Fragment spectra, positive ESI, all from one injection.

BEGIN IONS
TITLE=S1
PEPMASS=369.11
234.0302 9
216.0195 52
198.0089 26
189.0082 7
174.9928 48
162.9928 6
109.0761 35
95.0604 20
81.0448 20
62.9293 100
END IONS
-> Low-mass fragments fit 109.0761 C6H9N2+, 95.0604 C5H7N2+, 81.0448 C4H5N2+. It comes off at 979 s.

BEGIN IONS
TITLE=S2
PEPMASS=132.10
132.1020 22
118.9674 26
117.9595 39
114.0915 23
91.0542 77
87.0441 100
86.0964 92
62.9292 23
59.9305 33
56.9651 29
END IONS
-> Low-mass fragments fit 87.0441 C4H7O2+, 86.0964 C5H12N+. Commonly read as 86.0964 (leucine or isoleucine immonium), though other structures fit. It comes off at 983 s.

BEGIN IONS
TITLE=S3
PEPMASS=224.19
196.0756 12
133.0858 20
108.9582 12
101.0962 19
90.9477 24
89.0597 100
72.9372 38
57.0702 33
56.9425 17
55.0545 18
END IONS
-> Unknown. It comes off at 985 s.

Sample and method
MS platform: Q Exactive
Run type: standard
Method: MS/MS fragmentation, positive mode
Material: metabolite standard mixture 2 (amino acids, organic acids, sugars, lactones, carnitine, choline)
Title: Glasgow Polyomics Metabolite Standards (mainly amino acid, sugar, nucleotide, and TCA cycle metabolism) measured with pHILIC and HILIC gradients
Keywords: Metabolite Standards, Reference Compounds, Amino acids, Sugars, TCA cycle intermediates, pHILIC
